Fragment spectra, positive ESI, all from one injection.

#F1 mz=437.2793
146.068 5.5%
147.061 5.5%
148.074 9.1%
192.061 5.6% C8H11NNaO3+
225.070 5.8%
251.138 5.5%
302.810 7.6%
354.238 8.8%
359.189 5.5%
359.849 7.1%
364.147 5.5%
388.197 7.1%
419.163 5.6%
437.278 100.0% C25H38N2NaO3+ (precursor)
Interpretation: Tentative composition C25H38N2NaO3+. This ion alone may not settle the call. tR 330 s.

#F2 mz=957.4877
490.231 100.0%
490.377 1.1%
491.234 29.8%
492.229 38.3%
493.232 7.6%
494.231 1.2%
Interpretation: Tentative composition C50H76Cl2N2NaO10+. This ion alone may not settle the call. tR 387 s.

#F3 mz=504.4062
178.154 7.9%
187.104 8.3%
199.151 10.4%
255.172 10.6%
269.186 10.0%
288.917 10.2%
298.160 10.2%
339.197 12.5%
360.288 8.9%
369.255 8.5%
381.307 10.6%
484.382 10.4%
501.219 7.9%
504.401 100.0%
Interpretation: Tentative composition C31H54NO4+. This ion alone may not settle the call. tR 526 s.

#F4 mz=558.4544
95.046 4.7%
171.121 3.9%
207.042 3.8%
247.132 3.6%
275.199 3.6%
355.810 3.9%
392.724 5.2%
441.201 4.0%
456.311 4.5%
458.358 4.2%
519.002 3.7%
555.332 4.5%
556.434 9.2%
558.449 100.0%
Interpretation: Tentative composition C33H61NNaO4+. This ion alone may not settle the call. tR 599 s.

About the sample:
Sample origin: Cyanobacteria
Instrument: maXis
Preparation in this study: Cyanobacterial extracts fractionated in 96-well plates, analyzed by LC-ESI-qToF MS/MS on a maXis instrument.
Method: LC-ESI-qToF MS/MS, maXis
Data set: Cyanobacteria
